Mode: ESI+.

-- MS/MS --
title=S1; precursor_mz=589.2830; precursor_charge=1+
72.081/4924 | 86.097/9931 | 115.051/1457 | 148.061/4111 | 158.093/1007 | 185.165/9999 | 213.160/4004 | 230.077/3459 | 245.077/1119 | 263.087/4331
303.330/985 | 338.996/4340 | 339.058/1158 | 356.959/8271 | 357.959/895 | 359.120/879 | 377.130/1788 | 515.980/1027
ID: Small ions: 158.093 C6H12N3O2+, 148.061 C5H10NO4+, 115.051 C4H7N2O2+, 86.097 C5H12N+, 72.081 C4H10N+. Commonly read as 86.097 (leucine or isoleucine immonium), though other structures fit. No formula scored well. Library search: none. tR 4.0 min.

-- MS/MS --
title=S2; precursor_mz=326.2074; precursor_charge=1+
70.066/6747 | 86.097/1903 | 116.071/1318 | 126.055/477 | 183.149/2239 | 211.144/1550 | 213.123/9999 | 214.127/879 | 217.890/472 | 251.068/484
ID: [M+H]+ of C16H27N3O4; a weak lead is Ile-Pro-Pro, CCC(C)C(N)C(=O)N1CCCC1C(=O)N1CCCC1C(=O)O or something close to it. Likely class: Polypeptides. tR 4.1 min.
Annotated peaks: m/z 70.066 C4H8N+; m/z 86.097 C5H12N+; m/z 116.071 C5H10NO2+; m/z 126.055 C6H8NO2+; m/z 183.149 C10H19N2O+; m/z 211.144 C11H19N2O2+; m/z 213.123 C10H17N2O3+
Candidates for C16H27N3O4 [M+H]+, with the chance of each: 0.55 Ile-Pro-Pro, CCC(C)C(N)C(=O)N1CCCC1C(=O)N1CCCC1C(=O)O; 0.13 Leu-Pro-Pro, CC(C)CC(N)C(=O)N1CCCC1C(=O)N1CCCC1C(=O)O; 0.32 none of these

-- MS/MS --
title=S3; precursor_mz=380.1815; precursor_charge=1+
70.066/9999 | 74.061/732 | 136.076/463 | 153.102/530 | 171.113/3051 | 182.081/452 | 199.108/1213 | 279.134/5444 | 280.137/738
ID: [M+H]+ of C18H25N3O6; a weak lead is Thr-Pro-Tyr, CC(O)C(N)C(=O)N1CCCC1C(=O)NC(Cc1ccc(O)cc1)C(=O)O or something close to it. tR 4.1 min.
Annotated peaks: m/z 70.066 C4H8N+; m/z 74.061 C3H8NO+; m/z 136.076 C8H10NO+; m/z 153.102 C8H13N2O+; m/z 171.113 C8H15N2O2+; m/z 182.081 C9H12NO3+; m/z 199.108 C9H15N2O3+; m/z 279.134 C14H19N2O4+
Candidates for C18H25N3O6 [M+H]+, with the chance of each: 0.53 Thr-Pro-Tyr, CC(O)C(N)C(=O)N1CCCC1C(=O)NC(Cc1ccc(O)cc1)C(=O)O; 0.47 none of these

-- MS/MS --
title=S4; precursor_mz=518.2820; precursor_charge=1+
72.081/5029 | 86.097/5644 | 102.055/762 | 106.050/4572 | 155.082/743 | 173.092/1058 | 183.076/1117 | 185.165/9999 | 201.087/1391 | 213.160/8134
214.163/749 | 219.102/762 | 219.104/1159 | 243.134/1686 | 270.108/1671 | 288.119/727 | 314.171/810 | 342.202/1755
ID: Small ions: 173.092 C7H13N2O3+, 155.082 C7H11N2O2+, 106.050 C3H8NO3+, 102.055 C4H8NO2+, 86.097 C5H12N+, 72.081 C4H10N+. Commonly read as 86.097 (leucine or isoleucine immonium), though other structures fit. No formula scored well. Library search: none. tR 4.1 min.

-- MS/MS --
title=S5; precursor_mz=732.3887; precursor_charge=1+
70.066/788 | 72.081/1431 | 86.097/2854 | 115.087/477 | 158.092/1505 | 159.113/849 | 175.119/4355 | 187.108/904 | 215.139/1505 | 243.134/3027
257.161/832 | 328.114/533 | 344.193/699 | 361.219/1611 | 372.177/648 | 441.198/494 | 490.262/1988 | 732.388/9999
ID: Small ions: 159.113 C7H15N2O2+, 158.092 C6H12N3O2+, 115.087 C5H11N2O+, 86.097 C5H12N+, 72.081 C4H10N+, 70.066 C4H8N+. Commonly read as 86.097 (leucine or isoleucine immonium), 70.066 (proline immonium), though other structures fit. No formula scored well. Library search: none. tR 4.2 min.

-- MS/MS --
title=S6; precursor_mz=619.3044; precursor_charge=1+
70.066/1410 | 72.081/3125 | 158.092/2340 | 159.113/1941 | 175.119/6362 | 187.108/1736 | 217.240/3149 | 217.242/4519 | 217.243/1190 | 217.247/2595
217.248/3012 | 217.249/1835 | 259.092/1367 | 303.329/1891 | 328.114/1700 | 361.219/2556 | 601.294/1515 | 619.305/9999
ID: Small ions: 159.113 C7H15N2O2+, 158.092 C6H12N3O2+, 72.081 C4H10N+, 70.066 C4H8N+. Commonly read as 70.066 (proline immonium), though other structures fit. No formula scored well. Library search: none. tR 4.2 min.

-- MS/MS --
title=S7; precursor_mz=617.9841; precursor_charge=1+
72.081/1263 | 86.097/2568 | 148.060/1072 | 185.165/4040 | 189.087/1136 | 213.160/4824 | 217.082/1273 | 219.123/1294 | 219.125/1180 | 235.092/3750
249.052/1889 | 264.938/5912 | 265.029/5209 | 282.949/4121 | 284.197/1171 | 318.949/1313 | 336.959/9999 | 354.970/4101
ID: Small ions: 86.097 C5H12N+, 72.081 C4H10N+. Commonly read as 86.097 (leucine or isoleucine immonium), though other structures fit. No formula scored well. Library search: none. tR 4.5 min.

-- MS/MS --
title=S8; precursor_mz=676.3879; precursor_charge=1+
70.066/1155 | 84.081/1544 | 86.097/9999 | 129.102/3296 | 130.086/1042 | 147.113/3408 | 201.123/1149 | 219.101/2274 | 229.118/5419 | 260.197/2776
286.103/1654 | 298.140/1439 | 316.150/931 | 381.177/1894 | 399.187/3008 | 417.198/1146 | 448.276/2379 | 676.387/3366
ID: Small ions: 147.113 C6H15N2O2+, 130.086 C6H12NO2+, 86.097 C5H12N+, 84.081 C5H10N+, 70.066 C4H8N+. Commonly read as 86.097 (leucine or isoleucine immonium), 84.081 (lysine or pipecolate immonium), though other structures fit. Ranked ion formulas (unconfirmed): C32H55N5NaO9+ 0.08. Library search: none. tR 4.6 min.

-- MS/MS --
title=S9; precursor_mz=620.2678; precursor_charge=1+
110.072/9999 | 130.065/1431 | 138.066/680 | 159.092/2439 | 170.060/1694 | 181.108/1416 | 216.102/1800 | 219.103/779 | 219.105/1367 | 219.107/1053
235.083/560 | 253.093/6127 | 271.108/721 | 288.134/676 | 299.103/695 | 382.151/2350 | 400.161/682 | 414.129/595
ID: Small ions: 159.092 C10H11N2+, 138.066 C6H8N3O+, 130.065 C9H8N+, 110.072 C5H8N3+. Commonly read as 159.092 (tryptophan immonium), 110.072 (histidine immonium), though other structures fit. No formula scored well. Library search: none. tR 4.8 min.

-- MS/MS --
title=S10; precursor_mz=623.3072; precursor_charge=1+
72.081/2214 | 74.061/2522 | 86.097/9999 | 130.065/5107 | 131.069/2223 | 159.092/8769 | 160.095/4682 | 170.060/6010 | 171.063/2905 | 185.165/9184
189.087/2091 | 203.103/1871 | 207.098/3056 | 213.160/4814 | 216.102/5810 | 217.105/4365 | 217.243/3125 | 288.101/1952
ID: Small ions: 159.092 C10H11N2+, 130.065 C9H8N+, 86.097 C5H12N+, 74.061 C3H8NO+, 72.081 C4H10N+. Commonly read as 159.092 (tryptophan immonium), 130.065 (indole methylene), 86.097 (leucine or isoleucine immonium), though other structures fit. No formula scored well. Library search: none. tR 4.8 min.

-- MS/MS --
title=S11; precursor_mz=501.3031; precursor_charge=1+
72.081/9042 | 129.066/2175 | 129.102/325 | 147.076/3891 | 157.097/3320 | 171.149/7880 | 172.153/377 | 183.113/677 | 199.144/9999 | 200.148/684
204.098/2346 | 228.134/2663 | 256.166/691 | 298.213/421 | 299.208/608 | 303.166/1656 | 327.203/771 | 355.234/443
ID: Best ion formula, uncertain: C22H41N6O7+. The call may need more than this one scan. tR 4.8 min.
Annotated peaks: m/z 72.081 C4H10N+; m/z 129.066 C5H9N2O2+; m/z 147.076 C5H11N2O3+; m/z 157.097 C7H13N2O2+; m/z 171.149 C9H19N2O+; m/z 183.113 C9H15N2O2+; m/z 199.144 C10H19N2O2+; m/z 204.098 C7H14N3O4+; m/z 228.134 C10H18N3O3+; m/z 256.166 C12H22N3O3+; m/z 298.213 C15H28N3O3+; m/z 299.208 C14H27N4O3+; m/z 303.166 C12H23N4O5+

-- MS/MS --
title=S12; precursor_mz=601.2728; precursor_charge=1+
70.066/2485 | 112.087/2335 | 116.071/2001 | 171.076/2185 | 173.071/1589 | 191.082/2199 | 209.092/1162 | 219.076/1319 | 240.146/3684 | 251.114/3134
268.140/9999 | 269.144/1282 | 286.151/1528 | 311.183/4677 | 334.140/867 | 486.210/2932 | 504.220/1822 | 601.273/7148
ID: Small ions: 173.071 C10H9N2O+, 171.076 C7H11N2O3+, 116.071 C5H10NO2+, 112.087 C5H10N3+, 70.066 C4H8N+. Commonly read as 70.066 (proline immonium), though other structures fit. No formula scored well. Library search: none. tR 4.9 min.

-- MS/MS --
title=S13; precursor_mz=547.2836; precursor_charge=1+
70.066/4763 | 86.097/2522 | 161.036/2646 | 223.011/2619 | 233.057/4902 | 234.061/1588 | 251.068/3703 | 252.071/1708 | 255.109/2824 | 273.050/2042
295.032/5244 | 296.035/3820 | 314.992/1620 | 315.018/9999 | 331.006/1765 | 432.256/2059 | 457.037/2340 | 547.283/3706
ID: Small ions: 86.097 C5H12N+, 70.066 C4H8N+. Commonly read as 86.097 (leucine or isoleucine immonium), 70.066 (proline immonium), though other structures fit. No formula scored well. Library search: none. tR 5.0 min.

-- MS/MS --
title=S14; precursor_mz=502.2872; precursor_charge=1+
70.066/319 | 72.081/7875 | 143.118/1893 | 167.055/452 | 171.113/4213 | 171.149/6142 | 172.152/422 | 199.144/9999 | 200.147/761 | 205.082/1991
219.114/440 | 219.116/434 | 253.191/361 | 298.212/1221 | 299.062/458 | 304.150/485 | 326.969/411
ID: Best ion formula, uncertain: C22H40N5O8+. tR 5.0 min.
Annotated peaks: m/z 72.081 C4H10N+; m/z 143.118 C7H15N2O+; m/z 167.055 C5H11O6+; m/z 171.113 C8H15N2O2+; m/z 171.149 C9H19N2O+; m/z 199.144 C10H19N2O2+; m/z 205.082 C7H13N2O5+; m/z 219.114 C12H15N2O2+

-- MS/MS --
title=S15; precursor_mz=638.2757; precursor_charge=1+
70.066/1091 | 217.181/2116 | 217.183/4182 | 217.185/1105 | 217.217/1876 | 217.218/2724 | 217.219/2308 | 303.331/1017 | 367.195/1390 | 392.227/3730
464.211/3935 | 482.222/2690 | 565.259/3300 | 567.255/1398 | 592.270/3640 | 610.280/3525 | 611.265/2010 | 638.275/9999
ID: Small ions: 70.066 C4H8N+. Commonly read as 70.066 (proline immonium), though other structures fit. No formula scored well. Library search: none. tR 5.1 min.

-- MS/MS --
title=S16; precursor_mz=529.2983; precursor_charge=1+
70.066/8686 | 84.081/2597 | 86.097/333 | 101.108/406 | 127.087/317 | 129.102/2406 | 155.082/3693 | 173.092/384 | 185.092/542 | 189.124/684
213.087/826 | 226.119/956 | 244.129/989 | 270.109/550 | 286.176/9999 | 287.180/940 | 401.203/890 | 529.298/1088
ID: Best ion formula, uncertain: C23H41N6O8+. tR 5.2 min.
Annotated peaks: m/z 70.066 C4H8N+; m/z 84.081 C5H10N+; m/z 101.108 C5H13N2+; m/z 155.082 C7H11N2O2+; m/z 185.092 C8H13N2O3+; m/z 189.124 C8H17N2O3+; m/z 213.087 C9H13N2O4+; m/z 226.119 C10H16N3O3+; m/z 244.129 C10H18N3O4+; m/z 270.109 C11H16N3O5+; m/z 286.176 C13H24N3O4+; m/z 401.203 C17H29N4O7+; m/z 529.298 C23H41N6O8+ precursor

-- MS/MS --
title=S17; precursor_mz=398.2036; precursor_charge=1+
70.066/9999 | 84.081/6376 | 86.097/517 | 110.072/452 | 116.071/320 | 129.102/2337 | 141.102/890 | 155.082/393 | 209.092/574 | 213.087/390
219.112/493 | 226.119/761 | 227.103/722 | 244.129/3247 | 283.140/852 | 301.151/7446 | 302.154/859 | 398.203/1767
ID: Best ion formula, uncertain: C17H28N5O6+. The call may need more than this one scan. tR 5.3 min.
Annotated peaks: m/z 70.066 C4H8N+; m/z 84.081 C5H10N+; m/z 86.097 C5H12N+; m/z 110.072 C5H8N3+; m/z 141.102 C7H13N2O+; m/z 209.092 C10H13N2O3+; m/z 226.119 C10H16N3O3+; m/z 227.103 C10H15N2O4+; m/z 244.129 C10H18N3O4+; m/z 283.140 C12H19N4O4+; m/z 301.151 C12H21N4O5+ loss of C5H7NO; m/z 398.203 C17H28N5O6+ precursor

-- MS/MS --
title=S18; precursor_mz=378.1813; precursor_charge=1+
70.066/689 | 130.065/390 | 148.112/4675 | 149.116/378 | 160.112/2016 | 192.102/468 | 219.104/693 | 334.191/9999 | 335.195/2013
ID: Small ions: 160.112 C11H14N+, 148.112 C10H14N+, 70.066 C4H8N+. No formula scored well. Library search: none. tR 5.3 min.

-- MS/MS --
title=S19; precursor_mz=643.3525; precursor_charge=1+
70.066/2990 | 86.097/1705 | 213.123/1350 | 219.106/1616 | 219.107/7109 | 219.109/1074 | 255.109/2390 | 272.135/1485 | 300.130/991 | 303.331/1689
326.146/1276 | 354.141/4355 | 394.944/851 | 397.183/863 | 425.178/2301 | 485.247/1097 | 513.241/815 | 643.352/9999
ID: Small ions: 86.097 C5H12N+, 70.066 C4H8N+. Commonly read as 86.097 (leucine or isoleucine immonium), 70.066 (proline immonium), though other structures fit. No formula scored well. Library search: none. tR 5.4 min.

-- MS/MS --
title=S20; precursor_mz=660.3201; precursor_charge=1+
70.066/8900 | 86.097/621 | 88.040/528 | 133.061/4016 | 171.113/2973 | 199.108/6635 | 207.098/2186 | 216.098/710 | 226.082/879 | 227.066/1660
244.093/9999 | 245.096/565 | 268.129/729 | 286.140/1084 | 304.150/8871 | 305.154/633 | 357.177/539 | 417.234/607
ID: Small ions: 171.113 C8H15N2O2+, 88.040 C3H6NO2+, 86.097 C5H12N+, 70.066 C4H8N+. Commonly read as 70.066 (proline immonium), though other structures fit. No formula scored well. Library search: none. tR 5.5 min.

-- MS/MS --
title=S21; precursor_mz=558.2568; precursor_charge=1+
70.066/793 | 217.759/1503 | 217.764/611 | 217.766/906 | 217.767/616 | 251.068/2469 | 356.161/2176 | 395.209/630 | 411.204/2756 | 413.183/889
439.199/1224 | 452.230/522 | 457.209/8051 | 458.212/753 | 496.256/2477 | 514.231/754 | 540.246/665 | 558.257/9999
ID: Small ions: 70.066 C4H8N+. No formula scored well. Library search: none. tR 5.5 min.

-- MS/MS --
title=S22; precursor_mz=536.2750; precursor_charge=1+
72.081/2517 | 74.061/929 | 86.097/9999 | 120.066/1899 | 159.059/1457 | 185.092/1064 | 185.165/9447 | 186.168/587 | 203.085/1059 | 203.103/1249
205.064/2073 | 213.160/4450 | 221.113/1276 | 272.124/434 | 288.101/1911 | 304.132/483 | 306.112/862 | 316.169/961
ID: Best ion formula, uncertain: C22H42N5O8S+. tR 5.5 min.
Annotated peaks: m/z 72.081 C4H10N+; m/z 74.061 C3H8NO+; m/z 86.097 C5H12N+; m/z 120.066 C4H10NO3+; m/z 159.059 C6H11N2OS+; m/z 185.092 C8H13N2O3+; m/z 185.165 C10H21N2O+; m/z 203.085 C8H15N2O2S+; m/z 203.103 C8H15N2O4+; m/z 205.064 C7H13N2O3S+; m/z 213.160 C11H21N2O2+; m/z 221.113 C8H17N2O5+; m/z 304.132 C12H22N3O4S+; m/z 316.169 C14H26N3O3S+
Candidates for C22H41N5O8S [M+H]+, with the chance of each: 0.10 CC(C)CC(N)C(=O)NC(C(=O)NC(CS)C(=O)NC(C(=O)NC(C(=O)O)C(C)O)C(C)O)C(C)C (in silico); 0.90 none of these

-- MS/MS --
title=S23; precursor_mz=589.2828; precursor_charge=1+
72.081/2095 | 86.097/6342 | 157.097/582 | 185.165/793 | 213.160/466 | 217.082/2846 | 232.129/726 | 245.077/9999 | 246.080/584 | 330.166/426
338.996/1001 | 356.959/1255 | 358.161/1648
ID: Small ions: 157.097 C7H13N2O2+, 86.097 C5H12N+, 72.081 C4H10N+. Commonly read as 86.097 (leucine or isoleucine immonium), though other structures fit. No formula scored well. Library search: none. tR 5.6 min.

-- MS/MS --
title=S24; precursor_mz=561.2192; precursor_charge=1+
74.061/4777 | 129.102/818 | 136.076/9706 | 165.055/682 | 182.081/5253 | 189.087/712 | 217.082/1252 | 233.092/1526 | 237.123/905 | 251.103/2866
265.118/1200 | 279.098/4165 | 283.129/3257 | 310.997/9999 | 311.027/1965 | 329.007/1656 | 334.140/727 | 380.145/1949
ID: Best ion formula, uncertain: C26H33N4O10+. tR 5.7 min.
Annotated peaks: m/z 74.061 C3H8NO+; m/z 136.076 C8H10NO+; m/z 165.055 C9H9O3+; m/z 182.081 C9H12NO3+; m/z 189.087 C7H13N2O4+; m/z 217.082 C8H13N2O5+; m/z 233.092 C12H13N2O3+; m/z 237.123 C12H17N2O3+; m/z 251.103 C12H15N2O4+; m/z 265.118 C13H17N2O4+; m/z 279.098 C13H15N2O5+; m/z 283.129 C13H19N2O5+; m/z 311.027 C10H7N4O8+; m/z 334.140 C16H20N3O5+

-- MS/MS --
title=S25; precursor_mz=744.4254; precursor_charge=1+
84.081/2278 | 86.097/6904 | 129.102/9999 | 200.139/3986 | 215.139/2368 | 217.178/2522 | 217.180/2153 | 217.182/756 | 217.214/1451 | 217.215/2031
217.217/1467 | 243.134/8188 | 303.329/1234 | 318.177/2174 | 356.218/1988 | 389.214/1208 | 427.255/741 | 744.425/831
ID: Small ions: 86.097 C5H12N+, 84.081 C5H10N+. Commonly read as 86.097 (leucine or isoleucine immonium), 84.081 (lysine or pipecolate immonium), though other structures fit. No formula scored well. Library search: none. tR 5.7 min.

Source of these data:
Organism: Vipera
Mass spectrometer: Q Exactive HF
Study design: Top-down proteomics of venoms from twelve Turkish viper species. Each venom was analysed native and after reduction with TCEP to characterise venom proteoforms including disulfide-bonded ones.
Preparation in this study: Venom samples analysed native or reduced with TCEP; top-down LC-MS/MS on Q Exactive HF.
Material: venom
Treatment: reduced with TCEP
Project: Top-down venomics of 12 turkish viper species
Tags: Venom, Top-down proteomics, Top-down venomics
